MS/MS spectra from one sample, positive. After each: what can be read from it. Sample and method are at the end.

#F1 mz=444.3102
136.0759 / 1000 (C8H10NO+); 165.0527 / 415; 182.0811 / 249 (C9H12NO3+); 123.0437 / 173 (C7H7O2+); 119.0487 / 118 (C8H7O+); 137.0784 / 103; 147.0390 / 99; 91.0534 / 98 (C7H7+); 166.0602 / 93; 107.0802 / 47; 81.0688 / 40; 167.0132 / 38; 121.0358 / 35; 139.0233 / 33; 183.0705 / 31; 273.1366 / 31; 285.1501 / 31; 148.0422 / 30; 399.2454 / 30; 177.1274 / 29; 342.2289 / 29; 205.1253 / 28; 114.9868 / 27; 373.9779 / 27; 105.0685 / 26; 118.0740 / 26; 241.1949 / 26; 442.3662 / 25
Call: A weak lead: FA 18:2 amide of tyrosine, C27H41NO4, [M+H]+. RT 7.3 min.

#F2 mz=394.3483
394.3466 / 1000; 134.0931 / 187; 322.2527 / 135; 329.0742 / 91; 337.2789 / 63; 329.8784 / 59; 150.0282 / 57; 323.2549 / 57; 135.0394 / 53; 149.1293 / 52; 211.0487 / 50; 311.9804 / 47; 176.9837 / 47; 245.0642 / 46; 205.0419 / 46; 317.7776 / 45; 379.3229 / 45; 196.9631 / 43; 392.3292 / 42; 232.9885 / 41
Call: The ion is C28H44N+. This scan alone may not settle the call. RT 9.7 min.

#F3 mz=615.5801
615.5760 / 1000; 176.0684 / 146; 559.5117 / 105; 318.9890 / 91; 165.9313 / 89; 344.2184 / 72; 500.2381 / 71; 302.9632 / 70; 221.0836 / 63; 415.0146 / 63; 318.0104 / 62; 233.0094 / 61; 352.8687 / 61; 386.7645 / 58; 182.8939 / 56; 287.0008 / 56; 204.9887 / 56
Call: The ion is C38H76N2NaO2+. This ion alone may not settle the call. RT 11.1 min.

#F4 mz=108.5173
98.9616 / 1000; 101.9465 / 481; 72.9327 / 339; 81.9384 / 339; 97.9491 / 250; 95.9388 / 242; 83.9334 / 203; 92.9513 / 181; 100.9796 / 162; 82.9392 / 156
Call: Likely inorganic or metal-containing ion. This scan alone may not settle the call. RT 12.2 min.

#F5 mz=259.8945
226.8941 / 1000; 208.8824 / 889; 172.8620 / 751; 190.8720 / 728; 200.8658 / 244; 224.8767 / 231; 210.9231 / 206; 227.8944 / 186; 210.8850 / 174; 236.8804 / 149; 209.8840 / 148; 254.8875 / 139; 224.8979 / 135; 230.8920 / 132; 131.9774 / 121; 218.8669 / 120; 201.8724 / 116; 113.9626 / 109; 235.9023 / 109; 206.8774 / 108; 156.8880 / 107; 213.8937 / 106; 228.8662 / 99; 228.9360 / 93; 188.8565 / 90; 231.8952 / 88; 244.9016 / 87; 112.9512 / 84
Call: Likely inorganic or metal-containing ion. RT 12.2 min.

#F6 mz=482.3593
184.0731 / 1000 (C5H15NO4P+); 104.1067 / 625 (C5H14NO+); 482.3583 / 309 (C24H53NO6P+ precursor); 124.9989 / 298 (C2H6O4P+); 480.3447 / 173; 86.0968 / 151 (C5H12N+); 240.0966 / 100; 181.0272 / 94; 185.0789 / 73; 143.0117 / 65; 126.0012 / 39; 166.0615 / 34; 105.1069 / 28; 175.0306 / 23; 311.2525 / 22
Call: Probably LPC O-16:0, C24H52NO6P, as [M+H]+. RT 6.8 min.

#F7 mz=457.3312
149.0959 / 1000 (C10H13O+); 189.1622 / 540; 439.3201 / 499 (C29H43O3+ (H2O lost)); 175.1483 / 498 (C13H19+); 187.1469 / 483 (C14H19+); 185.1321 / 426 (C14H17+); 231.1378 / 417 (C15H19O2+); 201.1632 / 362 (C15H21+); 147.1170 / 349 (C11H15+); 119.0850 / 329 (C9H11+); 233.1545 / 303; 411.3245 / 301 (C28H43O2+ (CH2O2 lost)); 199.1474 / 300 (C15H19+); 135.1154 / 290; 159.1169 / 275 (C12H15+); 421.3105 / 231 (C29H41O2+ (2 H2O lost)); 173.1298 / 230; 217.1608 / 227; 412.3242 / 221; 145.1012 / 220 (C11H13+); 393.3172 / 206; 107.0877 / 203; 309.2600 / 199; 121.1005 / 194 (C9H13+); 355.2582 / 182; 193.1615 / 177; 219.1369 / 177 (C14H19O2+); 171.1178 / 176
Call: Ion C29H45O4+, likely [M+H]+ of C29H44O4; structure open. RT 6.4 min.
Possible structures for C29H44O4 [M+H]+ (probability): 30-Norhederagenin, C=C1CCC2(C(=O)O)CCC3(C)C(=CCC4C5(C)CCC(O)C(C)(CO)C5CCC43C)C2C1 (0.11); CC(C)=CCCC1=C2C(CC3(C)C2CC(O)C2C4(C)CCC(O)C(C)C4CCC23C)OC1=O (0.04); other (0.85)

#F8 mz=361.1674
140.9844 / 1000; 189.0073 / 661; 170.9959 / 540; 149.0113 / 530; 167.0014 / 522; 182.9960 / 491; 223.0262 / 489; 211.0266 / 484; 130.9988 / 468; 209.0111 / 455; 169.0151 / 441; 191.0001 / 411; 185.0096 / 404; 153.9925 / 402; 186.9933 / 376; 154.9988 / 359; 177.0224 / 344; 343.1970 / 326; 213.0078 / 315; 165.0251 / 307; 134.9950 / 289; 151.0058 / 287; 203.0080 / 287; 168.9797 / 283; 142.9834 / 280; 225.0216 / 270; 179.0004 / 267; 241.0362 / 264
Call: Likely metal adduct ion. RT 7.8 min.

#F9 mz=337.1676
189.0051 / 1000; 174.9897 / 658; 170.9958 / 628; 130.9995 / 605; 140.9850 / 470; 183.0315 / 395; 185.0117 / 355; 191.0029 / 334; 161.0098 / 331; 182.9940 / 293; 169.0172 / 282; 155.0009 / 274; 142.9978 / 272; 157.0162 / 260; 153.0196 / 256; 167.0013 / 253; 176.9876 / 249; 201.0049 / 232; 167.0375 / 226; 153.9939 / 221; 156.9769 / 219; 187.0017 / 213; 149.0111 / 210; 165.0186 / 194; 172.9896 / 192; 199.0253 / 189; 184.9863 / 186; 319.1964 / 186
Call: Likely metal adduct ion. RT 7.9 min.

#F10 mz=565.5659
282.2797 / 1000 (C18H36NO+); 310.3119 / 628; 311.3129 / 306; 299.3092 / 247; 283.2791 / 224; 281.2954 / 201 (C18H37N2+); 309.3260 / 164 (C20H41N2+); 327.3356 / 121 (C20H43N2O+); 300.3078 / 73; 563.3590 / 58; 162.9092 / 50; 328.3457 / 46; 282.2451 / 44; 449.9365 / 44; 224.9570 / 42; 504.2736 / 41; 197.1146 / 40; 280.8931 / 39; 205.0234 / 38; 312.3344 / 37; 484.6944 / 37; 294.3130 / 36; 346.7924 / 35; 563.1321 / 35
Call: Likely N-[2-(hexadecanoylamino)ethyl]octadecanamide, CCCCCCCCCCCCCCCCCC(=O)NCCNC(=O)CCCCCCCCCCCCCCC or a close isomer (C36H72N2O2, [M+H]+). Likely class: Fatty Acyls. This scan alone may not settle the call. RT 8.9 min.
Possible structures for C36H72N2O2 [M+H]+ (probability): N-[2-(hexadecanoylamino)ethyl]octadecanamide, CCCCCCCCCCCCCCCCCC(=O)NCCNC(=O)CCCCCCCCCCCCCCC (0.74); other (0.26)

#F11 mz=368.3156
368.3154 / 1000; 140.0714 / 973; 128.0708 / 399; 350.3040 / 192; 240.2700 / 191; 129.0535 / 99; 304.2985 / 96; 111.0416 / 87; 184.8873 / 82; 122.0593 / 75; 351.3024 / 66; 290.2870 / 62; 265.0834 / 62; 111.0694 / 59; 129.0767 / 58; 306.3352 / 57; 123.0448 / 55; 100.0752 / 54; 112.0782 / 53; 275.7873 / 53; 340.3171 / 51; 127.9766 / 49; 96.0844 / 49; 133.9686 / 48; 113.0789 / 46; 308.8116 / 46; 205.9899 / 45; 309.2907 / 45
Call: Ion formula probably C22H42NO3+. This scan alone may not settle the call. RT 8.4 min.

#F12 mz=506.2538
105.0695 / 1000 (C8H9+); 249.1121 / 417 (C14H17O4+); 121.0650 / 206 (C8H9O+); 119.0485 / 150 (C8H7O+); 106.0738 / 106; 103.0554 / 58; 159.0813 / 48; 250.1152 / 46; 120.0526 / 45; 465.3285 / 36; 129.0544 / 27; 209.1376 / 26; 396.4859 / 26; 330.7755 / 24; 158.1063 / 23; 201.0753 / 22; 489.2331 / 22; 187.0307 / 21; 85.0307 / 21; 233.0429 / 20; 77.0419 / 20; 251.0024 / 20
Call: Tentatively Cc1ccc(C2OCC(C3OC(c4ccc(C)cc4)OC4COC(c5ccc(C)cc5)OC43)O2)cc1 or a related isomer (C30H32O6, [M+NH4]+). RT 7.5 min.
Possible structures for C30H32O6 [M+NH4]+ (probability): Cc1ccc(C2OCC(C3OC(c4ccc(C)cc4)OC4COC(c5ccc(C)cc5)OC43)O2)cc1 (0.19); other (0.81)

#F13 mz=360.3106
282.2788 / 1000 (C18H36NO+ (C2H6O3 lost)); 264.2679 / 892 (C18H34N+ (C2H8O4 lost)); 265.2681 / 153; 283.2811 / 142; 254.2829 / 133 (C17H36N+); 300.2899 / 119 (C18H38NO2+ (C2H4O2 lost)); 252.2687 / 115 (C17H34N+); 270.2777 / 90 (C17H36NO+ (C3H6O3 lost)); 342.3000 / 73 (C20H40NO3+ (H2O lost)); 324.2885 / 67 (C20H38NO2+ (2 H2O lost)); 306.2787 / 40 (C20H36NO+ (3 H2O lost)); 93.0695 / 31; 253.2695 / 29; 255.2852 / 27; 86.0614 / 26; 294.2799 / 21; 109.1024 / 21; 301.2924 / 21; 95.0852 / 21
Call: A weak lead: Cer 20:0;O3, C20H41NO4, [M+H]+. RT 6.6 min.

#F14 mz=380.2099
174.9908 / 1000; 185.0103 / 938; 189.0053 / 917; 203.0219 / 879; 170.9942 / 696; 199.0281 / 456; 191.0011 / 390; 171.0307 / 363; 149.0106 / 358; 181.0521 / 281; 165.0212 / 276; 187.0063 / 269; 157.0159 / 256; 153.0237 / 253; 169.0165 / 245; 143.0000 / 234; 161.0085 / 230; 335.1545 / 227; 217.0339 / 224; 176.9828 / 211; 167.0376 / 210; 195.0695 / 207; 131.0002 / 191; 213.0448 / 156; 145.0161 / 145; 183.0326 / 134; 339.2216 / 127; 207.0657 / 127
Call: Likely metal adduct ion. RT 8.3 min.

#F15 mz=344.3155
266.2841 / 1000 (C18H36N+ (C2H6O3 lost)); 284.2950 / 512 (C18H38NO+ (C2H4O2 lost)); 326.3096 / 255; 267.2872 / 227; 254.2836 / 174 (C17H36N+ (C3H6O3 lost)); 285.2979 / 138; 308.2941 / 101 (C20H38NO+ (2 H2O lost)); 109.0987 / 81; 255.2858 / 63; 95.0848 / 61 (C7H11+); 327.3019 / 47; 240.2662 / 39; 309.2974 / 36; 137.1316 / 31; 212.2396 / 30; 310.1904 / 30; 126.1271 / 26; 302.3078 / 26; 184.2030 / 26; 96.0884 / 25; 97.0993 / 25; 165.1625 / 24; 114.0956 / 23; 139.0774 / 22; 201.9903 / 22; 328.9460 / 22; 287.1845 / 21
Call: A weak lead: Cer 20:0;O2, C20H41NO3, [M+H]+. This scan alone may not settle the call. RT 7.2 min.

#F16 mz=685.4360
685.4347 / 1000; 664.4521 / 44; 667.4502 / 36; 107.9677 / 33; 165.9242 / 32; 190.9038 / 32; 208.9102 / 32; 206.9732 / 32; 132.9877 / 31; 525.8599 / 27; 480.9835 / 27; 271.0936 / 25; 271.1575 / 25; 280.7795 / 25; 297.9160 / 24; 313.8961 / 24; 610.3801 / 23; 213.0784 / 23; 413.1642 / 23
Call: Ion formula probably C42H63NaO4P+. This scan alone may not settle the call. RT 10.7 min.

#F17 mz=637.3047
581.2423 / 1000 (C29H43O8P2+ (C4H8 lost)); 525.1807 / 442 (C25H35O8P2+); 337.0242 / 428; 393.0859 / 424 (C15H23O8P2+); 582.2455 / 321; 637.3049 / 245 (C33H51O8P2+ precursor); 526.1818 / 114; 469.1171 / 111 (C21H27O8P2+); 394.0894 / 86; 147.1159 / 74 (C11H15+); 583.2471 / 65; 239.0467 / 60 (C11H12O4P+); 338.0265 / 59; 355.0350 / 28; 295.1084 / 26
Call: Ion formula probably C33H51O8P2+. RT 8.1 min.
Possible structures for C33H50O8P2 [M+H]+ (probability): CC(C)(C)c1ccc(OP2(=O)OCC3(CO2)COP(=O)(Oc2ccc(C(C)(C)C)cc2C(C)(C)C)OC3)c(C(C)(C)C)c1 (0.47); other (0.53)

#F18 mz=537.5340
282.2785 / 1000 (C18H36NO+); 283.2803 / 166; 299.3024 / 131; 281.2939 / 121 (C18H37N2+); 300.3101 / 30
Call: Ion C34H69N2O2+, likely [M+H]+ of C34H68N2O2; structure open. This scan alone may not settle the call. RT 11.2 min.
Possible structures for C34H68N2O2 [M+H]+ (probability): N-[2-(hexadecanoylamino)ethyl]hexadecanamide, CCCCCCCCCCCCCCCC(=O)NCCNC(=O)CCCCCCCCCCCCCCC (0.45); other (0.55)

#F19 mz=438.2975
266.2843 / 1000 (C18H36N+); 267.2874 / 353; 284.2921 / 317; 364.2605 / 145 (C18H39NO4P+ (C3H6O2 lost)); 159.0779 / 129; 438.2967 / 124 (C21H45NO6P+ precursor); 140.0686 / 91; 98.9844 / 90 (H4O4P+); 420.2808 / 67; 155.0087 / 66; 168.9944 / 63; 107.0875 / 58; 159.1153 / 58; 175.1153 / 47; 419.1732 / 47; 367.0764 / 45; 286.2963 / 42; 203.1852 / 42; 132.0908 / 41; 190.9962 / 41; 335.1776 / 41; 197.1183 / 40; 155.0341 / 39; 195.0969 / 39; 285.2962 / 39; 160.1239 / 38; 420.3127 / 37; 95.0815 / 37
Call: Probably LPE O-16:1, C21H44NO6P, as [M+H]+. This scan alone may not settle the call. RT 6.7 min.

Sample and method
Source: Mus musculus
MS platform: impact
This injection: method: C18 RP-UHPLC, Bruker Maxis Impact, positive ESI; material: caecum tissue; extract: methanol-water (1:1); health: healthy
Study: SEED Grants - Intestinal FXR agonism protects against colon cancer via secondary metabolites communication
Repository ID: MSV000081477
